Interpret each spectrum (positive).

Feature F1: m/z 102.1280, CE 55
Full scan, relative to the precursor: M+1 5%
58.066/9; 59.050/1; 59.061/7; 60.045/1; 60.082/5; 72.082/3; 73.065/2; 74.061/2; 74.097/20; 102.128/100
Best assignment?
[M+H]+ of C6H15N, probably Triethylamine, CCN(CC)CC. Eluted at 829 s.
Peaks:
102.128 C6H16N+ (precursor)
74.097 C4H12N+
72.082 C4H10N+
60.082 C3H10N+
58.066 C3H8N+
Structure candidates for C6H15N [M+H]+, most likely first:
80% Triethylamine, CCN(CC)CC
20% none of these

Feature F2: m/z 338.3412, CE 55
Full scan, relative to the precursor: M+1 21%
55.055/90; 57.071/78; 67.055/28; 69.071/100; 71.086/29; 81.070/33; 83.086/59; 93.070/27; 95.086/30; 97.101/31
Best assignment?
Tentatively the lipid FA 22:1 amide (C22H43NO, [M+H]+). Eluted at 829 s.
Peaks:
97.101 C7H13+
95.086 C7H11+
93.070 C7H9+
83.086 C6H11+
81.070 C6H9+
71.086 C5H11+
69.071 C5H9+
67.055 C5H7+
57.071 C4H9+
55.055 C4H7+

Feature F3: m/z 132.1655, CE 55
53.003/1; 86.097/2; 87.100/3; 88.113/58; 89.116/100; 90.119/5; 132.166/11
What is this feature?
Ion formula probably C8H20N+. What was isolated is the M+2 isotope of that ion. Eluted at 829 s.

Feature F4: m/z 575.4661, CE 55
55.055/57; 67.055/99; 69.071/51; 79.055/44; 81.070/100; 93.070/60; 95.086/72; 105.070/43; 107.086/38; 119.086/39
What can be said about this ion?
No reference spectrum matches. Formula: undetermined. Low-mass fragments fit 119.086 C9H11+, 107.086 C8H11+, 105.070 C8H9+, 95.086 C7H11+, 93.070 C7H9+, 81.070 C6H9+, 79.055 C6H7+. Eluted at 831 s.

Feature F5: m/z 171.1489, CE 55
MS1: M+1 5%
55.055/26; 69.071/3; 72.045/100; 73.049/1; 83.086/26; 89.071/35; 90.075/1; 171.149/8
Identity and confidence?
C9H19N2O+; most likely C9H18N2O as [M+H]+. No structure assigned. Eluted at 835 s.
Peaks:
171.149 C9H19N2O+ (precursor)
89.071 C3H9N2O+
83.086 C6H11+
72.045 C3H6NO+
55.055 C4H7+
Structure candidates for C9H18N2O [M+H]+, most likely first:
28% 3-Cyclohexyl-1,1-dimethylurea, CN(C)C(=O)NC1CCCCC1
72% none of these

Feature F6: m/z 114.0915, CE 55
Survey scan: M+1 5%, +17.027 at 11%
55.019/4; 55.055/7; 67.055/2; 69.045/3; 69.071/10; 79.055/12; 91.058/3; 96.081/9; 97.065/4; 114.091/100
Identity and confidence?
Tentatively Caprolactam, OC1=NCCCCC1 (C6H11NO, [M+H]+). Eluted at 836 s.
Peaks:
114.091 C6H12NO+ (precursor)
97.065 C6H9O+
96.081 C6H10N+
79.055 C6H7+
69.071 C5H9+
67.055 C5H7+
55.055 C4H7+
55.019 C3H3O+
Structure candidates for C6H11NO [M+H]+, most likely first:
70% Caprolactam, OC1=NCCCCC1
7% Cyclohexanone oxime, ON=C1CCCCC1
23% none of these

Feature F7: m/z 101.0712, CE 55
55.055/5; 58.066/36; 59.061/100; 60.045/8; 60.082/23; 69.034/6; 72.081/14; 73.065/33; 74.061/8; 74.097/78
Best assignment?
Ion formula probably C4H9N2O+. The call may need more than this one scan. Eluted at 843 s.

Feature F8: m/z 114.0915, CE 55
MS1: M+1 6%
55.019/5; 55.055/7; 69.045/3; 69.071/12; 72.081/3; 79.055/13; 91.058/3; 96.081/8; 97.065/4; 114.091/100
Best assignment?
Tentatively Caprolactam, OC1=NCCCCC1 (C6H11NO, [M+H]+). Eluted at 846 s.
Peaks:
114.091 C6H12NO+ (precursor)
97.065 C6H9O+
96.081 C6H10N+
79.055 C6H7+
72.081 C4H10N+
69.071 C5H9+
55.055 C4H7+
55.019 C3H3O+
Structure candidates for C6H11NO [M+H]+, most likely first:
70% Caprolactam, OC1=NCCCCC1
7% Cyclohexanone oxime, ON=C1CCCCC1
23% none of these

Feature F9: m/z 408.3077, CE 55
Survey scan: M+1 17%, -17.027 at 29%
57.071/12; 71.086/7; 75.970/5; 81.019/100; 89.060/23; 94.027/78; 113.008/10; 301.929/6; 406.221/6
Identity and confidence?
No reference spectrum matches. Tentative formulas, best first: C22H43NNaO4+, score 0.08. Low-mass fragments fit 89.060 C4H9O2+. Eluted at 847 s.

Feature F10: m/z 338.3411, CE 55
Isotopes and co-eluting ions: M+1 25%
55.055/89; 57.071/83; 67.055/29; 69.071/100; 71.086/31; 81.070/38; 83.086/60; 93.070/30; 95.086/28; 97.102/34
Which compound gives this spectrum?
Tentatively the lipid FA 22:1 amide (C22H43NO, [M+H]+). Eluted at 848 s.
Peaks:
97.102 C7H13+
95.086 C7H11+
93.070 C7H9+
83.086 C6H11+
81.070 C6H9+
71.086 C5H11+
69.071 C5H9+
67.055 C5H7+
57.071 C4H9+
55.055 C4H7+

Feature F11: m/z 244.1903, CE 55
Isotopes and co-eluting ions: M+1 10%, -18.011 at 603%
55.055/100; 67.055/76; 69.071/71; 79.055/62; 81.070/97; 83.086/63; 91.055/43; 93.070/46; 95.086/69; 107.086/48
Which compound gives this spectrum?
C13H26NO3+; most likely C13H25NO3 as [M+H]+. No structure assigned. Eluted at 848 s.
Peaks:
107.086 C8H11+
95.086 C7H11+
93.070 C7H9+
91.055 C7H7+
83.086 C6H11+
81.070 C6H9+
79.055 C6H7+
69.071 C5H9+
67.055 C5H7+
55.055 C4H7+

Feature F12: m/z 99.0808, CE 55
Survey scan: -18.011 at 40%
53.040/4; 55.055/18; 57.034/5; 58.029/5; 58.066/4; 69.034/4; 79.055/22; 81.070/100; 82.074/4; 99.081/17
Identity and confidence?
C6H11O+; most likely C6H10O as [M+H]+. No structure assigned. Eluted at 850 s.
Peaks:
99.081 C6H11O+ (precursor)
81.070 C6H9+
69.034 C4H5O+
57.034 C3H5O+
55.055 C4H7+
Structure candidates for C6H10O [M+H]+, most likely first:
25% Cyclohexanone, O=C1CCCCC1
8% 3-methylcyclopentanone, CC1CCC(=O)C1
7% 4-hexen-3-one, CC=CC(=O)CC
60% none of these

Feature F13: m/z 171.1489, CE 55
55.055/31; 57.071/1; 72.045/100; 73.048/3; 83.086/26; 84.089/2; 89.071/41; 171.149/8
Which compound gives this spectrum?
C9H19N2O+; most likely C9H18N2O as [M+H]+. No structure assigned. Eluted at 855 s.
Peaks:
171.149 C9H19N2O+ (precursor)
89.071 C3H9N2O+
83.086 C6H11+
72.045 C3H6NO+
55.055 C4H7+
Structure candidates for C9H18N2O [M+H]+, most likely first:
28% 3-Cyclohexyl-1,1-dimethylurea, CN(C)C(=O)NC1CCCCC1
72% none of these

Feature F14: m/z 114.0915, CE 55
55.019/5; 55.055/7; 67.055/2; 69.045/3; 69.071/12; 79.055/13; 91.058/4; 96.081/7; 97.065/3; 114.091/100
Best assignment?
Tentatively Caprolactam, OC1=NCCCCC1 (C6H11NO, [M+H]+). Eluted at 856 s.
Peaks:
114.091 C6H12NO+ (precursor)
97.065 C6H9O+
96.081 C6H10N+
79.055 C6H7+
69.071 C5H9+
67.055 C5H7+
55.055 C4H7+
55.019 C3H3O+
Structure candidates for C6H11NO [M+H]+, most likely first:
70% Caprolactam, OC1=NCCCCC1
7% Cyclohexanone oxime, ON=C1CCCCC1
23% none of these

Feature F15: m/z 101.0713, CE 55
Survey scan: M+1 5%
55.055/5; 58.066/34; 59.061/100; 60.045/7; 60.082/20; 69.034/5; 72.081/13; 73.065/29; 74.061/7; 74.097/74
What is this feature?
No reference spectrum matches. Formula: undetermined. Neutral losses: C2H2O to 59.061, HNCO to 58.066. Eluted at 860 s.

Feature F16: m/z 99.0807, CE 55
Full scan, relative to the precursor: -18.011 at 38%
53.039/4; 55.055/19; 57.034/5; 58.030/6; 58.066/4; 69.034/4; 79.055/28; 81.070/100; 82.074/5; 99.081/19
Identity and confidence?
C6H11O+; most likely C6H10O as [M+H]+. No structure assigned. Eluted at 860 s.
Peaks:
99.081 C6H11O+ (precursor)
81.070 C6H9+
57.034 C3H5O+
55.055 C4H7+
Structure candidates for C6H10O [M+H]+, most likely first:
25% Cyclohexanone, O=C1CCCCC1
8% 3-methylcyclopentanone, CC1CCC(=O)C1
7% 4-hexen-3-one, CC=CC(=O)CC
60% none of these

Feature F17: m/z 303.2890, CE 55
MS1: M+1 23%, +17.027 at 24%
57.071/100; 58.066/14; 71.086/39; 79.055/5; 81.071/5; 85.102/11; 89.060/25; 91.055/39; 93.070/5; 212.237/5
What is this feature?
[M+H]+ of C18H38O3; a weak lead is 2-(2-tetradecoxyethoxy)ethanol, CCCCCCCCCCCCCCOCCOCCO or something close to it. Eluted at 864 s.
Peaks:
93.070 C7H9+
85.102 C6H13+
81.071 C6H9+
79.055 C6H7+
71.086 C5H11+
57.071 C4H9+
Structure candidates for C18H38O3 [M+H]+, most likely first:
61% 2-(2-tetradecoxyethoxy)ethanol, CCCCCCCCCCCCCCOCCOCCO
39% none of these

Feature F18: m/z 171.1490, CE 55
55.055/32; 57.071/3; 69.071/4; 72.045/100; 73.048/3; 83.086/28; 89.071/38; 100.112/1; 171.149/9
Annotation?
C9H19N2O+; most likely C9H18N2O as [M+H]+. No structure assigned. Eluted at 864 s.
Peaks:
171.149 C9H19N2O+ (precursor)
89.071 C3H9N2O+
83.086 C6H11+
72.045 C3H6NO+
55.055 C4H7+
Structure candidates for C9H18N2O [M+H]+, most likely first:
27% 3-Cyclohexyl-1,1-dimethylurea, CN(C)C(=O)NC1CCCCC1
73% none of these

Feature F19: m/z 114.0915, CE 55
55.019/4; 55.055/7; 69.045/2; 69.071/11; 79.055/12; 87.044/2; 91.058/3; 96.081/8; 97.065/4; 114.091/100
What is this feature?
Tentatively Caprolactam, OC1=NCCCCC1 (C6H11NO, [M+H]+). Eluted at 866 s.
Peaks:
114.091 C6H12NO+ (precursor)
97.065 C6H9O+
96.081 C6H10N+
79.055 C6H7+
69.071 C5H9+
55.055 C4H7+
55.019 C3H3O+
Structure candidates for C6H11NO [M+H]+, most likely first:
70% Caprolactam, OC1=NCCCCC1
7% Cyclohexanone oxime, ON=C1CCCCC1
23% none of these

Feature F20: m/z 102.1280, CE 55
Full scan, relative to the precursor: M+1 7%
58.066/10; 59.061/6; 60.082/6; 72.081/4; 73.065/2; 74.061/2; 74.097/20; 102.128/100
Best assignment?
[M+H]+ of C6H15N, probably Triethylamine, CCN(CC)CC. Eluted at 867 s.
Peaks:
102.128 C6H16N+ (precursor)
74.097 C4H12N+
72.081 C4H10N+
60.082 C3H10N+
58.066 C3H8N+
Structure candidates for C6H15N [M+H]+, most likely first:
80% Triethylamine, CCN(CC)CC
20% none of these

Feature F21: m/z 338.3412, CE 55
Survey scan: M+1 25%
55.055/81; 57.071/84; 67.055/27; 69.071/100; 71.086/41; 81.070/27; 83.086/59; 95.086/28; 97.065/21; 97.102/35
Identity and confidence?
Tentatively the lipid FA 22:1 amide (C22H43NO, [M+H]+). Eluted at 867 s.
Peaks:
97.102 C7H13+
97.065 C6H9O+
95.086 C7H11+
83.086 C6H11+
81.070 C6H9+
71.086 C5H11+
69.071 C5H9+
67.055 C5H7+
57.071 C4H9+
55.055 C4H7+

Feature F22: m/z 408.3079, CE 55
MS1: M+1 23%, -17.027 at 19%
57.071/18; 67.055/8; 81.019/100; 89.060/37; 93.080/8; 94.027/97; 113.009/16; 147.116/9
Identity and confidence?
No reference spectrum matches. Tentative formulas, best first: C22H43NNaO4+, score 0.09. Low-mass fragments fit 89.060 C4H9O2+. Eluted at 868 s.

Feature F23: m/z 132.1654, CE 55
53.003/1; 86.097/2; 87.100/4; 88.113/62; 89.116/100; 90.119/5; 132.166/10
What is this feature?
Ion formula probably C8H20N+. What was isolated is the M+2 isotope of that ion. Eluted at 869 s.

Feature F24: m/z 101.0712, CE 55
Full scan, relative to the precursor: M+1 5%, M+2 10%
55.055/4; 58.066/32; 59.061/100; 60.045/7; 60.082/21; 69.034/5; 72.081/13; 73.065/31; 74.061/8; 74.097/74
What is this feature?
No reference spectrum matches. Formula: undetermined. Neutral losses: C2H2O to 59.061, HNCO to 58.066. Eluted at 869 s.

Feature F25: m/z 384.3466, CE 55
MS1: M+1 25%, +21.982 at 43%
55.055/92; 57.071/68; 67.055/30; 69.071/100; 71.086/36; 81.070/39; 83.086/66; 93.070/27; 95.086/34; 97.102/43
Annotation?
C23H46NO3+; most likely C23H45NO3 as [M+H]+. No structure assigned. Eluted at 873 s.
Peaks:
97.102 C7H13+
95.086 C7H11+
93.070 C7H9+
83.086 C6H11+
81.070 C6H9+
71.086 C5H11+
69.071 C5H9+
67.055 C5H7+
57.071 C4H9+
55.055 C4H7+

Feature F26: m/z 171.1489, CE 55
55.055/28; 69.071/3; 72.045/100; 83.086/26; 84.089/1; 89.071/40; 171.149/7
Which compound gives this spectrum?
C9H19N2O+; most likely C9H18N2O as [M+H]+. No structure assigned. Eluted at 874 s.
Peaks:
171.149 C9H19N2O+ (precursor)
89.071 C3H9N2O+
83.086 C6H11+
72.045 C3H6NO+
55.055 C4H7+
Structure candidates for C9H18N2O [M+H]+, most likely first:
28% 3-Cyclohexyl-1,1-dimethylurea, CN(C)C(=O)NC1CCCCC1
72% none of these

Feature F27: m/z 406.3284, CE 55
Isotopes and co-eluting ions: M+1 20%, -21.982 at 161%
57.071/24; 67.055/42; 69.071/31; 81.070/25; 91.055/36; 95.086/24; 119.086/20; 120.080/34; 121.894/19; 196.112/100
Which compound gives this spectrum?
Ion formula probably C23H45NNaO3+. This ion alone may not settle the call. Eluted at 874 s.
Peaks:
120.080 C8H10N+
119.086 C9H11+
95.086 C7H11+
91.055 C7H7+
81.070 C6H9+
69.071 C5H9+
67.055 C5H7+
57.071 C4H9+

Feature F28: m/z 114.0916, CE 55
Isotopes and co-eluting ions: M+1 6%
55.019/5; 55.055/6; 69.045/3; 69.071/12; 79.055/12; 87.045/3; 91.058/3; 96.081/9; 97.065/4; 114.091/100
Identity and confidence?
Tentatively Caprolactam, OC1=NCCCCC1 (C6H11NO, [M+H]+). Eluted at 875 s.
Peaks:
114.091 C6H12NO+ (precursor)
97.065 C6H9O+
96.081 C6H10N+
79.055 C6H7+
69.071 C5H9+
55.055 C4H7+
55.019 C3H3O+
Structure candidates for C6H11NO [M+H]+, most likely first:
70% Caprolactam, OC1=NCCCCC1
7% Cyclohexanone oxime, ON=C1CCCCC1
23% none of these

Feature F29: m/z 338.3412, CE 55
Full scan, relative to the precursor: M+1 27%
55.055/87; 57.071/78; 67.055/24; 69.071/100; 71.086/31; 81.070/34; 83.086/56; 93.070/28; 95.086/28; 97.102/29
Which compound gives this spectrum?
Tentatively the lipid FA 22:1 amide (C22H43NO, [M+H]+). Eluted at 877 s.
Peaks:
97.102 C7H13+
95.086 C7H11+
93.070 C7H9+
83.086 C6H11+
81.070 C6H9+
71.086 C5H11+
69.071 C5H9+
67.055 C5H7+
57.071 C4H9+
55.055 C4H7+

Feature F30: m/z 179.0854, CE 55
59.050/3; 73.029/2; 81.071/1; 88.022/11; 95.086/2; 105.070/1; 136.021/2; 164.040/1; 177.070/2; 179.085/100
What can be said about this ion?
Ion formula probably C14H11+. Eluted at 877 s.

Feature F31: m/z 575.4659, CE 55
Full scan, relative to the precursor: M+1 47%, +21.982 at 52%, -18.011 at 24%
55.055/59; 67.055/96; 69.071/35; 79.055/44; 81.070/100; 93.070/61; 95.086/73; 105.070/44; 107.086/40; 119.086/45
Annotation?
Ion formula probably C36H63O5+. Eluted at 878 s.
Peaks:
119.086 C9H11+
107.086 C8H11+
105.070 C8H9+
95.086 C7H11+
93.070 C7H9+
81.070 C6H9+
79.055 C6H7+
69.071 C5H9+
67.055 C5H7+
55.055 C4H7+

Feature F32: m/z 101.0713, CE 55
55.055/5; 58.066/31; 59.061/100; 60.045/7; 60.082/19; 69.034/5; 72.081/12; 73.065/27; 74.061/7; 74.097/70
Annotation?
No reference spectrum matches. Formula: undetermined. Neutral losses: C2H2O to 59.061, HNCO to 58.066. Eluted at 879 s.

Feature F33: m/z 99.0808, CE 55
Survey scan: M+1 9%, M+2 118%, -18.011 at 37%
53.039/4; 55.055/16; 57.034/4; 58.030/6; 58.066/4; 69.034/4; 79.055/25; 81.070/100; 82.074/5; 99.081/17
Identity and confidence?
C6H11O+; most likely C6H10O as [M+H]+. No structure assigned. Eluted at 879 s.
Peaks:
99.081 C6H11O+ (precursor)
81.070 C6H9+
57.034 C3H5O+
55.055 C4H7+
Structure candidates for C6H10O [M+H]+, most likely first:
25% Cyclohexanone, O=C1CCCCC1
8% 3-methylcyclopentanone, CC1CCC(=O)C1
7% 4-hexen-3-one, CC=CC(=O)CC
60% none of these

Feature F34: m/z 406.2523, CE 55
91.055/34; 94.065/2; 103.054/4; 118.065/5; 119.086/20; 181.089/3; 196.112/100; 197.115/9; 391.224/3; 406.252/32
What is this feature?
[M+H]+ of C30H31N, probably diAMS, CC(C)(c1ccccc1)c1ccc(Nc2ccc(C(C)(C)c3ccccc3)cc2)cc1. The spectrum may be mixed. Eluted at 883 s.
Peaks:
406.252 C30H32N+ (precursor)
196.112 C14H14N+
119.086 C9H11+ (*C(C)(C)c1ccccc1)
118.065 C8H8N+
103.054 C8H7+
91.055 C7H7+
Structure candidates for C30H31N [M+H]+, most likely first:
83% diAMS, CC(C)(c1ccccc1)c1ccc(Nc2ccc(C(C)(C)c3ccccc3)cc2)cc1
17% none of these

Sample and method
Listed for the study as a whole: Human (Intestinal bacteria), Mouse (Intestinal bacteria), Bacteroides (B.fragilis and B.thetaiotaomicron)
Mass spectrometer: Thermo Q-Exactive HF
Study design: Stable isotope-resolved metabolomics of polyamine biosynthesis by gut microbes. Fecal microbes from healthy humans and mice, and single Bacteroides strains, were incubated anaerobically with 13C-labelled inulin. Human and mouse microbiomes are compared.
Run details: material: microbial cells; treatment: 13C-labelled inulin tracer; method: Fmoc-derivatization-LC-HRMS; time: 24 h; sample source: Human feces
Dataset: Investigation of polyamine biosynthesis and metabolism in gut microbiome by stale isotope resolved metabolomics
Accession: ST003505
